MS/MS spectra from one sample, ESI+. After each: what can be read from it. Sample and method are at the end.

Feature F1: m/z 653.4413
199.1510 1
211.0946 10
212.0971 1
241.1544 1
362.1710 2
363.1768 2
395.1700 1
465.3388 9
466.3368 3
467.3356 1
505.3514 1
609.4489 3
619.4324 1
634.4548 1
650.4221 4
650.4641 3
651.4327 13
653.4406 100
Mass differences fit CO2 to 609.4489. No confident formula. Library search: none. RT = 9.2 min

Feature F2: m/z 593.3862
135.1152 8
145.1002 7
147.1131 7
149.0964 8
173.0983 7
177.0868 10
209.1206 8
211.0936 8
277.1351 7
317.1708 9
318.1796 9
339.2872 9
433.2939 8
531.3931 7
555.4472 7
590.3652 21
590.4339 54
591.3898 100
Low-mass fragments fit 145.1002 C11H13+. No confident formula. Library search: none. RT = 8.6 min

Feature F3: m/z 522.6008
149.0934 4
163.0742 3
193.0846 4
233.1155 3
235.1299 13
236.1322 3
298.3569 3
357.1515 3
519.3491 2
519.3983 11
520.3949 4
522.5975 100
Best ion formula, uncertain: C36H76N+. A better scan would help confirm this. RT = 10.2 min

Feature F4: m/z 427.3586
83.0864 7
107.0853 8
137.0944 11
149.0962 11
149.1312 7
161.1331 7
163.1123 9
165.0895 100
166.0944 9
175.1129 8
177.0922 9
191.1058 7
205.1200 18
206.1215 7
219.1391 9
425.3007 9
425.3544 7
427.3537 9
The ion is C29H47O2+. A better scan would help confirm this. (p = 0.97). RT = 8.8 min.
Ranked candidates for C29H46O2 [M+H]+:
CC(C)=CCCC(C)=CCCC(C)CCCC1(C)CCc2c(C)c(O)c(C)c(C)c2O1: 0.21
CC(C)=CCCC(C)=CCCC(C)=CCCC(C)CCc1c(C)c(O)c(C)c(C)c1O: 0.03
not listed: 0.76
Peaks:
427.3537 C29H47O2+ (precursor)
205.1200 C13H17O2+
191.1058 C12H15O2+
165.0895 C10H13O2+
149.1312 C11H17+
149.0962 C10H13O+
137.0944 C9H13O+
107.0853 C8H11+

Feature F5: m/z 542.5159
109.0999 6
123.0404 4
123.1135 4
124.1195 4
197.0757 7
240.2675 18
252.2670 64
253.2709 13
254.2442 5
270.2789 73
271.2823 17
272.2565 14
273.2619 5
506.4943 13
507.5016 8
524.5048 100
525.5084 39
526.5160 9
The ion is C33H68NO4+. Likely class: Sphingolipids. (p = 1.00). RT = 10.9 min.
Peaks:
272.2565 C16H34NO2+
270.2789 C17H36NO+
254.2442 C16H32NO+
252.2670 C17H34N+
240.2675 C16H34N+
109.0999 C8H13+

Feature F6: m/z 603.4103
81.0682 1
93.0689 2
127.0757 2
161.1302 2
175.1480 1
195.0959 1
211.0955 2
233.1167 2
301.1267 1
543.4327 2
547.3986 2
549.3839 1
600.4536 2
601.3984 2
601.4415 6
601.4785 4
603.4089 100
Low-mass fragments fit 127.0757 C7H11O2+, 93.0689 C7H9+. No confident formula. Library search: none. RT = 9.7 min

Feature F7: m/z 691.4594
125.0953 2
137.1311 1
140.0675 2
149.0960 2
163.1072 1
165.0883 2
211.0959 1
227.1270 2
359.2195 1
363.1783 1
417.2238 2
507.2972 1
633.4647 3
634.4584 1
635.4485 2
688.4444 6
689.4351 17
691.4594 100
Low-mass fragments fit 137.1311 C10H17+. No confident formula. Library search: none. RT = 8.5 min

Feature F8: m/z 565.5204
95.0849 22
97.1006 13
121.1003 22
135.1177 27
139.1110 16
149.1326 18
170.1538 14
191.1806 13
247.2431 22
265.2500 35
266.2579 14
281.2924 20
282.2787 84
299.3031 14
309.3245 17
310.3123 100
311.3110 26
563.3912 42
Best ion formula, uncertain: C36H69O4+. Some main peaks are unassigned, so the spectrum may be mixed. RT = 9.1 min

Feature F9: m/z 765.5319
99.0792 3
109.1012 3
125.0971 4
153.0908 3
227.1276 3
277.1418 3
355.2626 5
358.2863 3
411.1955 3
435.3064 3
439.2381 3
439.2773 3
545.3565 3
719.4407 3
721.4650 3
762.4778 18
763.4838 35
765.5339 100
Low-mass fragments fit 109.1012 C8H13+. No confident formula. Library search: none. RT = 8.4 min

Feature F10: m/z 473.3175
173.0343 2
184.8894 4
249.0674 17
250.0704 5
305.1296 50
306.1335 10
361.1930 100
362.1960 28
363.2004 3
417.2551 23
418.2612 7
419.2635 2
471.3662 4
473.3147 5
C29H46O3P+; most likely C29H45O3P as [M+H]+. No structure assigned. RT = 9.8 min

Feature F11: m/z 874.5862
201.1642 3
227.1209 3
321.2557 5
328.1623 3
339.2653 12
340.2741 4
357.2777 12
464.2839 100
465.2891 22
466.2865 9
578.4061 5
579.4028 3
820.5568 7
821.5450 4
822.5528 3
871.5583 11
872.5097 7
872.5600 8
[M+H]+ of C50H83NO9S; a weak lead is CC(CCC(=O)OC1CCC2(C)C(C1)CC(O)C1C2CCC2(C)C(C(C)CCC(=O)NCCS(=O)(=O)O)CCC12)C1CCC2C3C(O)CC4CC(O)CCC4(C)C3CCC12C or something close to it. (p = 0.52). RT = 8.6 min.
Ranked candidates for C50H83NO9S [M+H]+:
CC(CCC(=O)OC1CCC2(C)C(CCC3C2CC(O)C2(C)C(C(C)CCC(=O)NCCS(=O)(=O)O)CCC32)C1)C1CCC2C3C(O)CC4CC(O)CCC4(C)C3CCC12C: 0.21
CC(CCC(=O)OC1CCC2(C)C(C1)CC(O)C1C2CCC2(C)C(C(C)CCC(=O)NCCS(=O)(=O)O)CCC12)C1CCC2C3C(O)CC4CC(O)CCC4(C)C3CCC12C: 0.15
CC(CCC(=O)OC1CCC2(C)C(CCC3C2CC(O)C2(C)C(C(C)CCC(=O)NCCS(=O)(=O)O)CCC32)C1)C1CCC2C3CCC4CC(O)CCC4(C)C3CC(O)C12C (in silico): 0.04
CC(CCC(=O)OC1CC2CC(O)CCC2(C)C2CCC3(C)C(C(C)CCC(=O)NCCS(=O)(=O)O)CCC3C12)C1CCC2C3C(O)CC4CC(O)CCC4(C)C3CCC12C: 0.03
not listed: 0.57
Peaks:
820.5568 C50H78NO8+ (H6OS lost)
578.4061 C30H60NO7S+
464.2839 C22H42NO9+

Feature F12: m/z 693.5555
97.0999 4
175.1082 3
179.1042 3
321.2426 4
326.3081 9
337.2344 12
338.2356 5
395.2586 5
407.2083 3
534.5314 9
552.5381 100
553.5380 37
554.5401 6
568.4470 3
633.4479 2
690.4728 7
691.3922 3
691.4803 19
Likely the lipid PE-Cer 35:0;O3 (C37H77N2O7P, [M+H]+). (p = 0.87). RT = 10.1 min

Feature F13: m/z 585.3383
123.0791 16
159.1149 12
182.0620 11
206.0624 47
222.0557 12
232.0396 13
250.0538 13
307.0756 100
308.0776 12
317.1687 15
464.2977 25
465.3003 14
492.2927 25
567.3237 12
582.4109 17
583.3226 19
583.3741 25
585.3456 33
Mass differences fit H2O to 567.3237. Formula candidates: C29H49N2O10+ (score 0.47, explains 78%). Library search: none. RT = 8.5 min

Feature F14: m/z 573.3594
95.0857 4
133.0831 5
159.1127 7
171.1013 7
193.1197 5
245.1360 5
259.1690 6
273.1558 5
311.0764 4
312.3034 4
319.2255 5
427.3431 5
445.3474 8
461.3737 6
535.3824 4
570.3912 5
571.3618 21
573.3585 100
Low-mass fragments fit 95.0857 C7H11+. No confident formula. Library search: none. RT = 8.7 min

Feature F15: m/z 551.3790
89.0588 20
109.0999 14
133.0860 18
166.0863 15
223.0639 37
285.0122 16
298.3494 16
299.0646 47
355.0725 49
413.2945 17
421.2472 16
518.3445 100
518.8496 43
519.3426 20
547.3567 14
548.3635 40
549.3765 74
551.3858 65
Low-mass fragments fit 89.0588 C4H9O2+. No confident formula. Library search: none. RT = 9.0 min

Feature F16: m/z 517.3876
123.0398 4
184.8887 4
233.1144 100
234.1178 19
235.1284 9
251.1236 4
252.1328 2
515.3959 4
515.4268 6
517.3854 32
C30H54NaO5+; most likely C30H54O5 as [M+Na]+. No structure assigned. A better scan would help confirm this. (p = 0.82). RT = 10.2 min.
Peaks:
517.3854 C30H54NaO5+ (precursor)
123.0398 C5H8NaO2+

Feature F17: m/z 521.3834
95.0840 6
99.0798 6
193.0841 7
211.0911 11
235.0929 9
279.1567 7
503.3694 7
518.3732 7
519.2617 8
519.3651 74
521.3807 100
Best ion formula, uncertain: C29H54NaO6+. A better scan would help confirm this. RT = 9.7 min

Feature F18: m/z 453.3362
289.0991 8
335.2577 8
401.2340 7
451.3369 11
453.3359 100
Best ion formula, uncertain: C30H45O3+. RT = 9.3 min

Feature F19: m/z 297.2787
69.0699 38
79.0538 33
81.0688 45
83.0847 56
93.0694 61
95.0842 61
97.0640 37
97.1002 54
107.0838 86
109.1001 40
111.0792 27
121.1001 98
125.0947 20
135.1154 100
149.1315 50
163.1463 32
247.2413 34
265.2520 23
C19H37O2+; most likely C19H36O2 as [M+H]+. No structure assigned. (p = 0.83). RT = 8.7 min.
Peaks:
265.2520 C18H33O+ (CH4O lost)
247.2413 C18H31+ (CH6O2 lost)
163.1463 C12H19+
149.1315 C11H17+
135.1154 C10H15+
125.0947 C8H13O+
121.1001 C9H13+
111.0792 C7H11O+
109.1001 C8H13+
107.0838 C8H11+
97.1002 C7H13+
97.0640 C6H9O+
95.0842 C7H11+
93.0694 C7H9+
83.0847 C6H11+
81.0688 C6H9+
79.0538 C6H7+
69.0699 C5H9+

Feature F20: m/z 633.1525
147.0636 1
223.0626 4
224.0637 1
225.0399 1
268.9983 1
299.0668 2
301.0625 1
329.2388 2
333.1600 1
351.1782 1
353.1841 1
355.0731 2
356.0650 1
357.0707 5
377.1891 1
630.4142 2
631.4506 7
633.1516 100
Likely siloxane background ion. A better scan would help confirm this. (p = 0.93). RT = 9.6 min

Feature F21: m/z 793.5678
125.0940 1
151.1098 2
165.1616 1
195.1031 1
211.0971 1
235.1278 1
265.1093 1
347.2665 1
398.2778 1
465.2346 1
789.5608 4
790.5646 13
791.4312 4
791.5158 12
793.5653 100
The ion is C44H83NaO8P+. This ion alone may not settle the call. RT = 9.2 min

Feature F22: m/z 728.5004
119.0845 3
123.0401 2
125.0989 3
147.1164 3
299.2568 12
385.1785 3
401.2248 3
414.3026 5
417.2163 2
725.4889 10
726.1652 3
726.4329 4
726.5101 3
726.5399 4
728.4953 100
Low-mass fragments fit 147.1164 C11H15+, 119.0845 C9H11+. No confident formula. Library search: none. RT = 9.7 min

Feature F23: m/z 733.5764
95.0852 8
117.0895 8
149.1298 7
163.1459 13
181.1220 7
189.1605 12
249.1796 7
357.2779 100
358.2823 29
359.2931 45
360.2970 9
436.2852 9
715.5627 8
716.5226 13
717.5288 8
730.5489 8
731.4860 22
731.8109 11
C48H77O5+; most likely C48H76O5 as [M+H]+. No structure assigned. (p = 0.82). RT = 10.4 min.
Ranked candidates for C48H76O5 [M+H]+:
CCC=CCC=CCC=CCC=CCC=CCCCCCCCC(=O)OC1CCC2(C)C(CCC3C2CC(O)C2(C)C(C(C)CCC(=O)O)CCC32)C1: 0.45
not listed: 0.55
Peaks:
715.5627 C48H75O4+ (H2O lost)
359.2931 C24H39O2+
357.2779 C24H37O2+
189.1605 C14H21+
181.1220 C11H17O2+
163.1459 C12H19+
149.1298 C11H17+
117.0895 C6H13O2+
95.0852 C7H11+

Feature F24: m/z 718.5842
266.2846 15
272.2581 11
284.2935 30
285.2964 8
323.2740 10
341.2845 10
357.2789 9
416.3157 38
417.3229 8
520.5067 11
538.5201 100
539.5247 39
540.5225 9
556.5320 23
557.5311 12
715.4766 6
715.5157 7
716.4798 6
The ion is C40H80NO9+. RT = 10.5 min

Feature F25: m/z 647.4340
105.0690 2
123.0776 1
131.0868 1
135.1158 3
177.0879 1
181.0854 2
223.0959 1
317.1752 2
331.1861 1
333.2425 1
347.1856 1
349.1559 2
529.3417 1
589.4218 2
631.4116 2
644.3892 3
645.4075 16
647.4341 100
Low-mass fragments fit 135.1158 C10H15+, 105.0690 C8H9+. No confident formula. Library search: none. RT = 8.5 min

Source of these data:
Organism or sample type: Homo sapiens
MS platform: maXis
Study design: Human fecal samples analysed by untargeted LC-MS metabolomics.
Preparation in this study: C18 reversed-phase UPLC coupled to Bruker Daltonics maXis Impact QTOF mass spectrometer.
Material: feces
Method: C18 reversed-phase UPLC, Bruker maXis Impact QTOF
Dataset: ONR - Human- QTOF
Repository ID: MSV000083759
